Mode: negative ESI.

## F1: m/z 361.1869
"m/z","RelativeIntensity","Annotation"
"55.9707","7",""
"59.0138","88","C2H3O2-"
"275.9933","7",""
"301.1663","100","C15H25O6- (loss of C2H4O2)"
-> The ion is C17H29O8-. This scan alone may not settle the call. Estimated probability 0.93. Eluted at 3.1 min. Collision energy 30.

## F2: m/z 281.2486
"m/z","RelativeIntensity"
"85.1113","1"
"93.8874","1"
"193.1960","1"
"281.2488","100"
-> Ion formula probably C18H33O2-. This scan alone may not settle the call. Eluted at 3.0 min. Collision energy 30.

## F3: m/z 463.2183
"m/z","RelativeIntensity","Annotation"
"54.0566","7",""
"57.0347","7","C3H5O-"
"59.0139","9","C2H3O2-"
"61.9885","11",""
"80.9173","8",""
"87.0088","8","C3H3O3-"
"196.0384","15","C9H8O5-•"
"267.2335","100","C17H31O2-"
-> Ion formula probably C21H35O11-. This ion alone may not settle the call. Estimated probability 0.71. The spectrum may be mixed. Eluted at 3.0 min. Collision energy 30.

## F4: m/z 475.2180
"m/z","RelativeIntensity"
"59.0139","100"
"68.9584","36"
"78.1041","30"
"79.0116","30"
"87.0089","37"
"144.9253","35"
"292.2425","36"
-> The ion is C22H35O11-. This ion alone may not settle the call. The spectrum may be mixed. Eluted at 3.0 min. Collision energy 30.

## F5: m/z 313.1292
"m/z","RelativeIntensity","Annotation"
"59.0138","100","C2H3O2-"
"87.0090","61","C3H3O3-"
"138.0916","25",""
"302.9275","23",""
"313.1285","25","precursor"
-> Ion formula probably C15H21O7-. This scan alone may not settle the call. Estimated probability 0.82. The spectrum may be mixed. Eluted at 3.0 min. Collision energy 30.

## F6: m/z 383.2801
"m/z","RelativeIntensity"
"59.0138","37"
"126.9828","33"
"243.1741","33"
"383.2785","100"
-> Ion formula probably C22H39O5-. The spectrum may be mixed. Eluted at 3.0 min. Collision energy 30.

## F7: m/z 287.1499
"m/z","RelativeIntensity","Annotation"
"59.0138","100","C2H3O2-"
"65.9726","9",""
"87.0090","15","C3H3O3-"
"139.0776","8",""
"227.9729","18",""
-> Ion formula probably C14H23O6-. Estimated probability 0.62. The spectrum may be mixed. Eluted at 3.0 min. Collision energy 30.

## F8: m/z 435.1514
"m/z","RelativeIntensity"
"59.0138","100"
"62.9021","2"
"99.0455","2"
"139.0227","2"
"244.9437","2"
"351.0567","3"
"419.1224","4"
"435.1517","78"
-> Formula candidates: C18H27O12-, score 0.41; C22H28ClN2O3S-, score 0.10. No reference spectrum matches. The spectrum may be mixed. Eluted at 3.1 min. Collision energy 30.

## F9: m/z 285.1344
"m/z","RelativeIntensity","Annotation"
"56.9775","38",""
"59.0138","100","C2H3O2-"
"87.0087","49","C3H3O3-"
"254.0374","37",""
"274.3206","35",""
-> Ion formula probably C14H21O6-. Estimated probability 0.64. The spectrum may be mixed. Eluted at 3.0 min. Collision energy 30.

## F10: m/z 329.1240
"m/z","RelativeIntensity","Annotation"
"59.0137","100","C2H3O2-"
"87.0091","30","C3H3O3-"
"143.0717","24","C7H11O3-"
-> Ion formula probably C15H21O8-. This scan alone may not settle the call. Estimated probability 0.80. The spectrum may be mixed. Eluted at 3.0 min. Collision energy 30.

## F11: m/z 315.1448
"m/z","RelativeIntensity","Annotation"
"59.0138","100","C2H3O2-"
"87.0087","29","C3H3O3-"
"315.1425","32","precursor"
-> Ion formula probably C15H23O7-. Estimated probability 0.68. The spectrum may be mixed. Eluted at 3.1 min. Collision energy 30.

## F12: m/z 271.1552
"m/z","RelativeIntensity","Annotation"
"57.0345","54","C3H5O-"
"59.0138","100","C2H3O2-"
"87.0089","42","C3H3O3-"
"106.0767","32",""
"176.8409","31",""
"183.1040","48",""
"213.1523","30",""
"227.1311","35",""
"271.1555","77","precursor"
-> Ion formula probably C14H23O5-. This scan alone may not settle the call. Estimated probability 0.84. The spectrum may be mixed. Eluted at 3.0 min. Collision energy 30.

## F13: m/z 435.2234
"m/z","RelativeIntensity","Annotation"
"57.0343","2",""
"59.0138","100","C2H3O2-"
"73.9439","3",""
"188.9284","2",""
-> Ion formula probably C20H35O10-. This scan alone may not settle the call. Estimated probability 0.83. The spectrum may be mixed. Eluted at 3.0 min. Collision energy 30.

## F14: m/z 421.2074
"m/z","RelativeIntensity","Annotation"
"59.0137","100","C2H3O2-"
"78.8844","80",""
"149.8574","88",""
"365.1809","80","C16H29O9- (loss of C3H4O)"
-> Ion formula probably C19H33O10-. Estimated probability 0.89. The spectrum may be mixed. Eluted at 3.0 min. Collision energy 30.

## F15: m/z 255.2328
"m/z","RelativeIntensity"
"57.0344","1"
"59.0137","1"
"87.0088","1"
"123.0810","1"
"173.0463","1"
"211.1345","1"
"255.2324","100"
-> C16H31O2-; most likely C16H32O2 as [M-H]-. No structure assigned. Eluted at 3.0 min. Collision energy 30.

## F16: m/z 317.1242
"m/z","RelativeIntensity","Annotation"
"57.0346","18","C3H5O-"
"59.0138","100","C2H3O2-"
"73.0297","18","C3H5O2-"
"87.0089","29","C3H3O3-"
"99.0452","50","C5H7O2-"
"113.0605","21","C6H9O2-"
"233.1697","12",""
"235.9740","17",""
-> Ion formula probably C14H21O8-. Estimated probability 0.57. The spectrum may be mixed. Eluted at 3.0 min. Collision energy 30.

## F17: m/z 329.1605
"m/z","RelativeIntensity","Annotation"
"59.0139","100","C2H3O2-"
"87.0087","43","C3H3O3-"
"97.0663","22","C6H9O-"
"259.7504","21",""
"329.1622","73","precursor"
-> Ion formula probably C16H25O7-. Estimated probability 0.89. The spectrum may be mixed. Eluted at 3.1 min. Collision energy 30.

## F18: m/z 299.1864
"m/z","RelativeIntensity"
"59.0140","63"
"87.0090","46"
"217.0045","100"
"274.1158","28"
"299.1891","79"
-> Ion formula probably C16H27O5-. This scan alone may not settle the call. The spectrum may be mixed. Eluted at 3.0 min. Collision energy 30.

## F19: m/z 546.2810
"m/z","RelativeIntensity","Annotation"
"61.9884","17",""
"167.8078","15",""
"196.0398","18",""
"255.2332","18","C16H31O2-"
"267.2335","100","C17H31O2-"
"268.9320","13",""
"292.8687","15",""
"324.0781","14",""
"464.2809","43",""
-> Ion formula probably C24H46NNaO9P-. This ion alone may not settle the call. Estimated probability 0.72. Eluted at 3.0 min. Collision energy 30.

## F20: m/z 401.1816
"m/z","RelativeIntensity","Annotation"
"59.0138","100","C2H3O2-"
"87.0087","28","C3H3O3-"
"162.0687","20","C10H10O2-•"
"309.9264","19",""
-> The ion is C19H29O9-. This scan alone may not settle the call. Estimated probability 0.90. The spectrum may be mixed. Eluted at 3.0 min. Collision energy 30.

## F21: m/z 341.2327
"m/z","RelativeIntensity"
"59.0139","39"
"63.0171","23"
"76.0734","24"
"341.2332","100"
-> The ion is C19H33O5-. This scan alone may not settle the call. The spectrum may be mixed. Eluted at 3.0 min. Collision energy 30.

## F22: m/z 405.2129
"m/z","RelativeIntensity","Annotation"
"59.0140","100","C2H3O2-"
"67.0153","21",""
"81.9302","23",""
"87.0091","23","C3H3O3-"
"95.0506","20","C6H7O-"
"195.1581","20",""
"237.0911","18",""
"287.1368","20",""
-> Ion formula probably C19H33O9-. This scan alone may not settle the call. Estimated probability 0.83. The spectrum may be mixed. Eluted at 3.0 min. Collision energy 30.

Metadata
Sample origin: Caenorhabditis elegans
Acquired on: Thermo Orbitrap ID-X Tribrid
Medium: NGM plates with OP50, 51 mM NaCl
Genotype: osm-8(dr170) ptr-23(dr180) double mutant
Method: negative mode lipidomics, C18
Time: day 1 adult
Material: whole worms (day 1 adults)
Sample: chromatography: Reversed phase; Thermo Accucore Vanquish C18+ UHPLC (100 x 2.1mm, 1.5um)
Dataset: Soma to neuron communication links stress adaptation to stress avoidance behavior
